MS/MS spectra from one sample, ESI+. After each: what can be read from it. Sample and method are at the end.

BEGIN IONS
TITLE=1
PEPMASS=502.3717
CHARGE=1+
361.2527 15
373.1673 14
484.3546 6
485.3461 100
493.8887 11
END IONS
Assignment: [M+NH4]+ of C27H48O7; a weak lead is CCCCCCCCCc1ccc(OCCOCCOCCOCCOCCOCCO)cc1 or something close to it. This scan alone may not settle the call. Elutes at 12.9 min.
Chance of each structure for C27H48O7 [M+NH4]+: CCCCCCCCCc1ccc(OCCOCCOCCOCCOCCOCCO)cc1, p=0.17 | CCCCCCC(C)(C)c1ccc(OCCOCCOCCOCCOCCOCCO)cc1, p=0.07 | none of these, p=0.76
Fragment ions: m/z 485.3461 C27H49O7+ (loss of NH3)

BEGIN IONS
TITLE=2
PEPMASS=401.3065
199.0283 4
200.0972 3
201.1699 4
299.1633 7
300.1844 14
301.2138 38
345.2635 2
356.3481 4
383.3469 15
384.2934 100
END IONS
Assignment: Best ion formula, uncertain: C22H42NO5+. What was isolated is the M+1 isotope of that ion. Elutes at 12.9 min.

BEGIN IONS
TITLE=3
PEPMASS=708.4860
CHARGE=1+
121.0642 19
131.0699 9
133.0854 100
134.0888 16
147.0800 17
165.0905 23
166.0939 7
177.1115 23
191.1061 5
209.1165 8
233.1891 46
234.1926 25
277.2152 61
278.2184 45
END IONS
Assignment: [M+NH4]+ of C36H66O12; a weak lead is CCCCCCCCc1ccc(OCCOCCOCCOCCOCCOCCOCCOCCOCCOCCOCCO)cc1 or something close to it. Elutes at 12.9 min.
Chance of each structure for C36H66O12 [M+NH4]+: CCCCCCCCc1ccc(OCCOCCOCCOCCOCCOCCOCCOCCOCCOCCOCCO)cc1, p=0.21 | Octoxynol-11, CC(C)(C)CC(C)(C)c1ccc(OCCOCCOCCOCCOCCOCCOCCOCCOCCOCCOCCO)cc1, p=0.19 | none of these, p=0.60
Fragment ions: m/z 121.0642 C8H9O+ | m/z 131.0699 C6H11O3+ | m/z 133.0854 C6H13O3+ | m/z 147.0800 C10H11O+ | m/z 165.0905 C10H13O2+ | m/z 177.1115 C8H17O4+ | m/z 191.1061 C12H15O2+ | m/z 209.1165 C12H17O3+ | m/z 233.1891 C16H25O+ | m/z 277.2152 C18H29O2+

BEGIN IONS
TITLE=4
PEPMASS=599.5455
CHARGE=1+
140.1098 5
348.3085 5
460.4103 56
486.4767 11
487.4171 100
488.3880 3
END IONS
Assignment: The ion is C35H67N8+. This scan alone may not settle the call. Elutes at 13.0 min.

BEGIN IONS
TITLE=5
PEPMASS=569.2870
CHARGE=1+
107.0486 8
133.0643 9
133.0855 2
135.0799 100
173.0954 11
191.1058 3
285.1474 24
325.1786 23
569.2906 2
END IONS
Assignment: [M+H]+ of C36H40O6; a weak lead is CC(C)(c1ccc(O)cc1)c1ccc(OCC(O)COc2ccc(C(C)(C)c3ccc(OCC4CO4)cc3)cc2)cc1 or something close to it. Class: Benzene and substituted derivatives. Elutes at 13.0 min.
Chance of each structure for C36H40O6 [M+H]+: CC1(C)c2ccc(cc2)OCC(O)COc2ccc(cc2)C(C)(C)c2ccc(cc2)OCC(O)COc2ccc1cc2, p=0.30 | CC(C)(c1ccc(O)cc1)c1ccc(OCC(O)COc2ccc(C(C)(C)c3ccc(OCC4CO4)cc3)cc2)cc1, p=0.25 | none of these, p=0.45
Fragment ions: m/z 107.0486 C7H7O+ | m/z 133.0643 C9H9O+ | m/z 135.0799 C9H11O+ | m/z 173.0954 C12H13O+ | m/z 285.1474 C18H21O3+ | m/z 325.1786 C21H25O3+ | m/z 569.2906 precursor

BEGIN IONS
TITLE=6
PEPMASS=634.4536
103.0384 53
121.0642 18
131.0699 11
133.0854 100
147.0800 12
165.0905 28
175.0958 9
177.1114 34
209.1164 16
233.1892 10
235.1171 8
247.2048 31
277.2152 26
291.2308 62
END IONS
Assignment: Likely Nonoxynol-9, CCCCCCCCCc1ccc(OCCOCCOCCOCCOCCOCCOCCOCCOCCO)cc1 or a close isomer (C33H60O10, [M+NH4]+). Elutes at 13.0 min.
Chance of each structure for C33H60O10 [M+NH4]+: Nonoxynol-9, CCCCCCCCCc1ccc(OCCOCCOCCOCCOCCOCCOCCOCCOCCO)cc1, p=0.49 | CCC(C)CCC(CC)c1ccc(OCCOCCOCCOCCOCCOCCOCCOCCOCCO)cc1, p=0.05 | CCCCCCC(C)(C)c1ccc(OCCOCCOCCOCCOCCOCCOCCOCCOCCO)cc1, p=0.03 | none of these, p=0.43
Fragment ions: m/z 103.0384 C4H7O3+ | m/z 121.0642 C8H9O+ | m/z 131.0699 C6H11O3+ | m/z 133.0854 C6H13O3+ | m/z 147.0800 C10H11O+ | m/z 165.0905 C10H13O2+ | m/z 175.0958 C8H15O4+ | m/z 177.1114 C8H17O4+ | m/z 209.1164 C12H17O3+ | m/z 233.1892 C16H25O+ | m/z 235.1171 C10H19O6+ | m/z 247.2048 C17H27O+ | m/z 277.2152 C18H29O2+ | m/z 291.2308 C19H31O2+

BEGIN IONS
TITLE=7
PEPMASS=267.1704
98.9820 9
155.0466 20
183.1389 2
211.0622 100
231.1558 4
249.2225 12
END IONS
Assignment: Best ion formula, uncertain: C12H28O4P+. Some main peaks are unassigned, so the spectrum may be mixed. Elutes at 13.2 min.

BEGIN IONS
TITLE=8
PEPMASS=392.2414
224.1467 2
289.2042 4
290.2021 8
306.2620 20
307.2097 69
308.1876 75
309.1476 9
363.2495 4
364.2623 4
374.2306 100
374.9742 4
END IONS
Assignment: Best ion formula, uncertain: C22H34NO5+. Elutes at 13.3 min.

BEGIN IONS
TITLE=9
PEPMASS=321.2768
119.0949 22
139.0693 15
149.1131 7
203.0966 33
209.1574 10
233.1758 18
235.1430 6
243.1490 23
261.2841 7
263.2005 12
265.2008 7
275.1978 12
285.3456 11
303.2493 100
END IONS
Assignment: Best ion formula, uncertain: C21H37O2+. Some main peaks are unassigned, so the spectrum may be mixed. Elutes at 13.3 min.

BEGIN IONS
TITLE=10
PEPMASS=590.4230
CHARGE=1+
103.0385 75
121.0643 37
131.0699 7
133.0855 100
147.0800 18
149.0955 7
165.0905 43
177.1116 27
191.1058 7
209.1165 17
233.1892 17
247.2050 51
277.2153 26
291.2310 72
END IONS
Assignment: [M+NH4]+ of C31H56O9; a weak lead is CCCCCCCCCc1ccc(OCCOCCOCCOCCOCCOCCOCCOCCO)cc1 or something close to it. Elutes at 13.4 min.
Chance of each structure for C31H56O9 [M+NH4]+: CCCCCCCCCc1ccc(OCCOCCOCCOCCOCCOCCOCCOCCO)cc1, p=0.13 | CCCCCCC(C)(C)c1ccc(OCCOCCOCCOCCOCCOCCOCCOCCO)cc1, p=0.11 | none of these, p=0.76
Fragment ions: m/z 103.0385 C4H7O3+ | m/z 121.0643 C8H9O+ | m/z 131.0699 C6H11O3+ | m/z 147.0800 C10H11O+ | m/z 149.0955 C10H13O+ | m/z 165.0905 C10H13O2+ | m/z 191.1058 C12H15O2+ | m/z 209.1165 C12H17O3+ | m/z 233.1892 C16H25O+ | m/z 247.2050 C17H27O+ | m/z 277.2153 C18H29O2+ | m/z 291.2310 C19H31O2+

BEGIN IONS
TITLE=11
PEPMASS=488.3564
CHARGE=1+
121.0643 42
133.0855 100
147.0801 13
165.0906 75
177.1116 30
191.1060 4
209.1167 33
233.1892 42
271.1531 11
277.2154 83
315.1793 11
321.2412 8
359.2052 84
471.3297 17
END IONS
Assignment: Likely CC(C)(C)CC(C)(C)c1ccc(OCCOCCOCCOCCOCCOCCO)cc1 (C26H46O7, [M+NH4]+). Class: Benzene and substituted derivatives. Elutes at 13.4 min.
Chance of each structure for C26H46O7 [M+NH4]+: CC(C)(C)CC(C)(C)c1ccc(OCCOCCOCCOCCOCCOCCO)cc1, p=0.73 | none of these, p=0.27
Fragment ions: m/z 121.0643 C8H9O+ | m/z 147.0801 C10H11O+ | m/z 165.0906 C10H13O2+ | m/z 191.1060 C12H15O2+ | m/z 209.1167 C12H17O3+ | m/z 233.1892 C16H25O+ (piece *CCOc1ccc(C(C)(C)CC(C)(C)C)cc1) | m/z 271.1531 C14H23O5+ | m/z 315.1793 C16H27O6+ (loss of C10H23NO) | m/z 359.2052 C18H31O7+ (piece *c1ccc(OCCOCCOCCOCCOCCOCCO)cc1) | m/z 471.3297 C26H47O7+ (loss of NH3)

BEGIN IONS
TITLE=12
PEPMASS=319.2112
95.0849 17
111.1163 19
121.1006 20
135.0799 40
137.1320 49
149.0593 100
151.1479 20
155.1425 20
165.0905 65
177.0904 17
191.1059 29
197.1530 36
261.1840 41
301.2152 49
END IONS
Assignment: Fragments with one fitting formula: 155.1425 C10H19O+, 151.1479 C11H19+, 137.1320 C10H17+, 111.1163 C8H15+, 95.0849 C7H11+. Elutes at 13.5 min.

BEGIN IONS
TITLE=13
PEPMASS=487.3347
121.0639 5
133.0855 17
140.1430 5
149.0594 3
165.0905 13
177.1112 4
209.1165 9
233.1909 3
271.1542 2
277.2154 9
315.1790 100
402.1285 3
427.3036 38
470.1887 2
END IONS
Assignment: Ranked ion formulas (unconfirmed): C25H47N2O7+ 0.53. If C25H47N2O7+: assigned ions: 427.3036 C24H43O6+, 315.1790 C16H27O6+, 277.2154 C18H29O2+, 209.1165 C12H17O3+, 165.0905 C10H13O2+, 140.1430 C9H18N+, 121.0639 C8H9O+. Elutes at 13.6 min.

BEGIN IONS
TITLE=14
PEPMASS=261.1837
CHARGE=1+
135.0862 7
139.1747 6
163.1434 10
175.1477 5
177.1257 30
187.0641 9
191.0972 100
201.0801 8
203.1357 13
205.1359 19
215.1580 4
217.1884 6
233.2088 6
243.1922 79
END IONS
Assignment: The ion is C17H25O2+. This scan alone may not settle the call. Some main peaks are unassigned, so the spectrum may be mixed. Elutes at 13.7 min.

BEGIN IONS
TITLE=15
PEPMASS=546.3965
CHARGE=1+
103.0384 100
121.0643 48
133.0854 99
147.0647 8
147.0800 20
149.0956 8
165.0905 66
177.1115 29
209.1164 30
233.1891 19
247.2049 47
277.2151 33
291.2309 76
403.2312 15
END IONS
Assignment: [M+NH4]+ of C29H52O8; a weak lead is CCCCCCCCCc1ccc(OCCOCCOCCOCCOCCOCCOCCO)cc1 or something close to it. Elutes at 13.7 min.
Chance of each structure for C29H52O8 [M+NH4]+: CCCCCCCCCc1ccc(OCCOCCOCCOCCOCCOCCOCCO)cc1, p=0.21 | CCCCCCC(C)(C)c1ccc(OCCOCCOCCOCCOCCOCCOCCO)cc1, p=0.17 | none of these, p=0.62
Fragment ions: m/z 103.0384 C4H7O3+ | m/z 121.0643 C8H9O+ | m/z 147.0647 C6H11O4+ | m/z 147.0800 C10H11O+ | m/z 149.0956 C10H13O+ | m/z 165.0905 C10H13O2+ | m/z 209.1164 C12H17O3+ | m/z 233.1891 C16H25O+ | m/z 247.2049 C17H27O+ | m/z 277.2151 C18H29O2+ | m/z 291.2309 C19H31O2+ | m/z 403.2312 C20H35O8+ (loss of C9H21N)

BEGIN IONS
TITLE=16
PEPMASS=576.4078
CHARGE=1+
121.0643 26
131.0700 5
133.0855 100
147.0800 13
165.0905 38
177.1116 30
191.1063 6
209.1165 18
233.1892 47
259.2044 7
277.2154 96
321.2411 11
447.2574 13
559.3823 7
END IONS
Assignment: [M+NH4]+ of C30H54O9; best candidate, uncertain: Anapoe-X-114, CC(C)(C)CC(C)(C)c1ccc(OCCOCCOCCOCCOCCOCCOCCOCCO)cc1. Class: Benzene and substituted derivatives. Elutes at 13.8 min.
Chance of each structure for C30H54O9 [M+NH4]+: Anapoe-X-114, CC(C)(C)CC(C)(C)c1ccc(OCCOCCOCCOCCOCCOCCOCCOCCO)cc1, p=0.61 | none of these, p=0.39
Fragment ions: m/z 121.0643 C8H9O+ | m/z 131.0700 C6H11O3+ | m/z 133.0855 C6H13O3+ | m/z 147.0800 C10H11O+ | m/z 165.0905 C10H13O2+ | m/z 177.1116 C8H17O4+ | m/z 191.1063 C12H15O2+ | m/z 209.1165 C12H17O3+ | m/z 233.1892 C16H25O+ | m/z 259.2044 C18H27O+ | m/z 277.2154 C18H29O2+ | m/z 447.2574 C22H39O9+ (loss of C8H19N) | m/z 559.3823 C30H55O9+ (loss of NH3)

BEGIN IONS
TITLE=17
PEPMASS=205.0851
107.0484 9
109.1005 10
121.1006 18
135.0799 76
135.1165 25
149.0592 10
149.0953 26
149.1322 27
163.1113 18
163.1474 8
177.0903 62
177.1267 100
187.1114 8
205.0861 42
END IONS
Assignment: Best ion formula, uncertain: C12H13O3+. Elutes at 13.8 min.
Fragment ions: m/z 107.0484 C7H7O+ (loss of C5H6O2) | m/z 121.1006 C9H13+ (loss of C3O3) | m/z 135.0799 C9H11O+ (loss of C3H2O2) | m/z 149.0592 C9H9O2+ (loss of C3H4O) | m/z 149.0953 C10H13O+ (loss of C2O2) | m/z 177.0903 C11H13O2+ (loss of CO) | m/z 205.0861 precursor

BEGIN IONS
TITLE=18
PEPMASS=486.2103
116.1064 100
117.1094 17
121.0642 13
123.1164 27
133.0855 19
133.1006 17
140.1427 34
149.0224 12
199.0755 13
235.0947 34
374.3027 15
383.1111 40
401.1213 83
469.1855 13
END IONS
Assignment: Best ion formula, uncertain: C26H32NO8+. Elutes at 13.8 min.
Fragment ions: m/z 121.0642 C8H9O+ | m/z 123.1164 C9H15+ | m/z 133.0855 C6H13O3+ | m/z 133.1006 C10H13+ | m/z 149.0224 C8H5O3+ | m/z 199.0755 C13H11O2+ | m/z 235.0947 C13H15O4+ | m/z 383.1111 C21H19O7+ (loss of C5H13NO) | m/z 401.1213 C21H21O8+ (loss of C5H11N) | m/z 469.1855 C26H29O8+ (loss of NH3)

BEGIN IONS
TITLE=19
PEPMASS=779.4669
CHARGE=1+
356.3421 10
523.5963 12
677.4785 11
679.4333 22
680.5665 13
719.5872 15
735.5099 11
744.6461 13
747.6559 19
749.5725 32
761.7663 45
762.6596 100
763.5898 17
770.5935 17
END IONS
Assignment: Best ion formula, uncertain: C44H68NaO10+. Some main peaks are unassigned, so the spectrum may be mixed. Elutes at 13.8 min.

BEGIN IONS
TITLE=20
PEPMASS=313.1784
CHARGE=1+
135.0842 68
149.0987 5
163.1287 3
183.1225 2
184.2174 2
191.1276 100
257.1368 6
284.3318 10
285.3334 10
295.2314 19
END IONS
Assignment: The ion is C20H25O3+. This scan alone may not settle the call. Some main peaks are unassigned, so the spectrum may be mixed. Elutes at 13.9 min.

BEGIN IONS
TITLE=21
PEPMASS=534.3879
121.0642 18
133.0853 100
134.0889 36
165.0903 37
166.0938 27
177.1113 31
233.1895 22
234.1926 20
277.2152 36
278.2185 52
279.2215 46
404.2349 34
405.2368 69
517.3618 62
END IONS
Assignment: Losses from the precursor: NH3 to 517.3618. Ranked ion formulas (unconfirmed): C30H52N3O5+ 0.72. If C30H52N3O5+: peaks explained: 517.3618 C30H49N2O5+, 405.2368 C22H33N2O5+, 277.2152 C18H29O2+, 233.1895 C16H25O+, 165.0903 C10H13O2+, 121.0642 C8H9O+. Elutes at 13.9 min.

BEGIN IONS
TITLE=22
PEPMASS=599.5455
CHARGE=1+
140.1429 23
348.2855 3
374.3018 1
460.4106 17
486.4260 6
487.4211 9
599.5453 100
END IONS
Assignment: C35H67N8+; most likely C35H66N8 as [M+H]+. No structure assigned. Class: Organonitrogen compounds. Elutes at 14.0 min.
Chance of each structure for C35H66N8 [M+H]+: CC(C)(C)CC(C)(C)Nc1nc2nc(n1)N(C1CC(C)(C)NC(C)(C)C1)CCCCCCN2C1CC(C)(C)NC(C)(C)C1, p=0.25 | Cc1nc(NC2CCCCC2)nc(N(CCCCCCN(C)C2CC(C)(C)NC(C)(C)C2)C2CC(C)(C)NC(C)(C)C2)n1, p=0.06 | none of these, p=0.69
Fragment ions: m/z 140.1429 C9H18N+ | m/z 348.2855 C18H34N7+ | m/z 460.4106 C26H50N7+ (loss of C9H17N) | m/z 486.4260 C28H52N7+ (loss of C7H15N) | m/z 487.4211 C27H51N8+ (loss of C8H16) | m/z 599.5453 precursor

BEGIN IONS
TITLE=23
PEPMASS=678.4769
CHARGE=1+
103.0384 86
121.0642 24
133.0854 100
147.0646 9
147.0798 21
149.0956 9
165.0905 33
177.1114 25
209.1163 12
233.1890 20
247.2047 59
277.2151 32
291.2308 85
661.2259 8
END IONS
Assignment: C35H68NO11+; most likely C35H64O11 as [M+NH4]+. No structure assigned. Elutes at 14.0 min.
Chance of each structure for C35H64O11 [M+NH4]+: CCCCCCCCCc1ccc(OCCOCCOCCOCCOCCOCCOCCOCCOCCOCCO)cc1, p=0.44 | none of these, p=0.56
Fragment ions: m/z 103.0384 C4H7O3+ | m/z 121.0642 C8H9O+ | m/z 133.0854 C6H13O3+ | m/z 147.0646 C6H11O4+ | m/z 147.0798 C10H11O+ | m/z 149.0956 C10H13O+ | m/z 165.0905 C10H13O2+ | m/z 177.1114 C8H17O4+ | m/z 209.1163 C12H17O3+ | m/z 233.1890 C16H25O+ | m/z 247.2047 C17H27O+ | m/z 277.2151 C18H29O2+ | m/z 291.2308 C19H31O2+

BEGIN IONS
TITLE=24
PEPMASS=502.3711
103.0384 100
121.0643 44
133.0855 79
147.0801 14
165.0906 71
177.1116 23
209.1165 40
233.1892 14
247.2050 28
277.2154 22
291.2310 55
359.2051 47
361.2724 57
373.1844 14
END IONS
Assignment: [M+NH4]+ of C27H48O7; a weak lead is CCCCCCCCCc1ccc(OCCOCCOCCOCCOCCOCCO)cc1 or something close to it. Elutes at 14.1 min.
Chance of each structure for C27H48O7 [M+NH4]+: CCCCCCCCCc1ccc(OCCOCCOCCOCCOCCOCCO)cc1, p=0.21 | CCCCCCC(C)(C)c1ccc(OCCOCCOCCOCCOCCOCCO)cc1, p=0.09 | none of these, p=0.70
Fragment ions: m/z 103.0384 C4H7O3+ | m/z 121.0643 C8H9O+ | m/z 147.0801 C10H11O+ | m/z 165.0906 C10H13O2+ | m/z 209.1165 C12H17O3+ | m/z 233.1892 C16H25O+ | m/z 247.2050 C17H27O+ | m/z 359.2051 C18H31O7+ (loss of C9H21N)

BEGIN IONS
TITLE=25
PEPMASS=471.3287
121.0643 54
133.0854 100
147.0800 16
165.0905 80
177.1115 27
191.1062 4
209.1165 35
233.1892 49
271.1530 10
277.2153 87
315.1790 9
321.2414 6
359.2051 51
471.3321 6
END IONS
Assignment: [M+H]+ of C26H46O7; best candidate, uncertain: CC(C)(C)CC(C)(C)c1ccc(OCCOCCOCCOCCOCCOCCO)cc1. Class: Benzene and substituted derivatives. Elutes at 14.2 min.
Chance of each structure for C26H46O7 [M+H]+: CC(C)(C)CC(C)(C)c1ccc(OCCOCCOCCOCCOCCOCCO)cc1, p=0.67 | none of these, p=0.33
Fragment ions: m/z 121.0643 C8H9O+ | m/z 147.0800 C10H11O+ | m/z 165.0905 C10H13O2+ | m/z 209.1165 C12H17O3+ | m/z 233.1892 C16H25O+ | m/z 271.1530 C14H23O5+ | m/z 277.2153 C18H29O2+ (loss of C8H18O5) | m/z 315.1790 C16H27O6+ (loss of C10H20O) | m/z 321.2414 C20H33O3+ (loss of C6H14O4) | m/z 359.2051 C18H31O7+ (loss of C8H16) | m/z 471.3321 precursor

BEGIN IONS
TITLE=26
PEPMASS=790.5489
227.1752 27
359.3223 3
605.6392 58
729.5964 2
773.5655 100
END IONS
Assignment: Best ion formula, uncertain: C38H80NO15+. This scan alone may not settle the call. Some main peaks are unassigned, so the spectrum may be mixed. Elutes at 14.2 min.

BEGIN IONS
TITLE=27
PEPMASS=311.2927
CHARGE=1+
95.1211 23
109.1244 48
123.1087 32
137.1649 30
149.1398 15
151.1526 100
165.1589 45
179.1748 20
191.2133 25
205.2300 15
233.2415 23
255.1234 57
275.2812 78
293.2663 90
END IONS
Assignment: Best ion formula, uncertain: C20H39O2+. Some main peaks are unassigned, so the spectrum may be mixed. Elutes at 14.4 min.

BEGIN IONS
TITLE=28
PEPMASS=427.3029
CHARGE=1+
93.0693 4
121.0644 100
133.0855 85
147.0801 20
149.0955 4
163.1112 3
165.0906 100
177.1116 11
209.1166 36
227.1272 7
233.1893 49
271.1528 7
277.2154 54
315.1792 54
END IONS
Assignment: [M+H]+ of C24H42O6; best candidate, uncertain: CC(C)(C)CC(C)(C)c1ccc(OCCOCCOCCOCCOCCO)cc1. Class: Benzene and substituted derivatives. Elutes at 14.4 min.
Chance of each structure for C24H42O6 [M+H]+: CC(C)(C)CC(C)(C)c1ccc(OCCOCCOCCOCCOCCO)cc1, p=0.69 | CCCCCC(C)(C)c1ccc(OCCOCCOCCOCCOCCO)cc1, p=0.04 | none of these, p=0.27
Fragment ions: m/z 121.0644 C8H9O+ | m/z 147.0801 C10H11O+ | m/z 165.0906 C10H13O2+ | m/z 209.1166 C12H17O3+ | m/z 227.1272 C12H19O4+ | m/z 233.1893 C16H25O+ (loss of C8H18O5) | m/z 271.1528 C14H23O5+ (loss of C10H20O) | m/z 277.2154 C18H29O2+ (loss of C6H14O4) | m/z 315.1792 C16H27O6+ (loss of C8H16)

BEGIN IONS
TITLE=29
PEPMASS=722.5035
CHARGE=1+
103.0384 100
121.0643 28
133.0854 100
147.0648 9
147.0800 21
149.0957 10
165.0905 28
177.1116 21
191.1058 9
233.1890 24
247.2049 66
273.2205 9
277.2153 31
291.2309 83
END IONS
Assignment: [M+NH4]+ of C37H68O12; a weak lead is CCCCCCCCCc1ccc(OCCOCCOCCOCCOCCOCCOCCOCCOCCOCCOCCO)cc1 or something close to it. Class: Phenol ethers. Elutes at 14.5 min.
Chance of each structure for C37H68O12 [M+NH4]+: CCCCCCCCCc1ccc(OCCOCCOCCOCCOCCOCCOCCOCCOCCOCCOCCO)cc1, p=0.39 | CCCCCCC(C)(C)c1ccc(OCCOCCOCCOCCOCCOCCOCCOCCOCCOCCOCCO)cc1, p=0.05 | CCC(C)CCC(CC)c1ccc(OCCOCCOCCOCCOCCOCCOCCOCCOCCOCCOCCO)cc1, p=0.05 | CCCCCC(C)(CC)c1ccc(OCCOCCOCCOCCOCCOCCOCCOCCOCCOCCOCCO)cc1, p=0.04 | none of these, p=0.47
Fragment ions: m/z 103.0384 C4H7O3+ | m/z 121.0643 C8H9O+ | m/z 133.0854 C6H13O3+ | m/z 147.0648 C6H11O4+ | m/z 147.0800 C10H11O+ | m/z 149.0957 C10H13O+ | m/z 165.0905 C10H13O2+ | m/z 177.1116 C8H17O4+ | m/z 191.1058 C12H15O2+ | m/z 233.1890 C16H25O+ | m/z 247.2049 C17H27O+ | m/z 273.2205 C19H29O+ | m/z 277.2153 C18H29O2+ | m/z 291.2309 C19H31O2+

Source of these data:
Sample origin: Homo sapiens
Acquired on: LTQ Orbitrap Velos
Preparation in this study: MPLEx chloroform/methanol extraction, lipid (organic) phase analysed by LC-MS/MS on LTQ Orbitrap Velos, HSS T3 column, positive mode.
This injection: extract: MPLEx chloroform phase (lipids); material: primary human microvascular endothelial cells; treatment: mock infection; time: 48 h; method: lipidomics, positive mode, HSS T3 column, LTQ Orbitrap Velos
Data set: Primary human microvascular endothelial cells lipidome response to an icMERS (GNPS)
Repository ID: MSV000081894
